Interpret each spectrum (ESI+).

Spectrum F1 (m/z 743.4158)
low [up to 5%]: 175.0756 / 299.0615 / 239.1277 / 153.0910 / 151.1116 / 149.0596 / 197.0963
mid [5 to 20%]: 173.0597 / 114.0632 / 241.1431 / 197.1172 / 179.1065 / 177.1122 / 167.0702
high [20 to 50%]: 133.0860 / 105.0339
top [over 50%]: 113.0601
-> Candidate ion formulas, none certain: C45H59O9+, score 0.24. Eluted at 14.9 min.

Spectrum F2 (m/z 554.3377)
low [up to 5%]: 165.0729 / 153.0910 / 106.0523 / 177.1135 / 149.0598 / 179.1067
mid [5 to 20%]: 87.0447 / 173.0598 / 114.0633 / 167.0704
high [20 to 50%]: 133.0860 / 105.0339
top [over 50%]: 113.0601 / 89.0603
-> Low-mass fragments fit 89.0603 C4H9O2+, 87.0447 C4H7O2+. Eluted at 14.9 min.

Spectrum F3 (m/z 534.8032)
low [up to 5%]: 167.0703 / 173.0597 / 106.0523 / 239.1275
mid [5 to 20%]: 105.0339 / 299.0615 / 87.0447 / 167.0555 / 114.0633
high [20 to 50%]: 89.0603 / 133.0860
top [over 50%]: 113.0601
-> Low-mass fragments fit 89.0603 C4H9O2+, 87.0447 C4H7O2+. Eluted at 14.9 min.

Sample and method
Species: Theonella swinhoei
MS platform: Q Exactive
Strain: yellow chemotype
Dataset: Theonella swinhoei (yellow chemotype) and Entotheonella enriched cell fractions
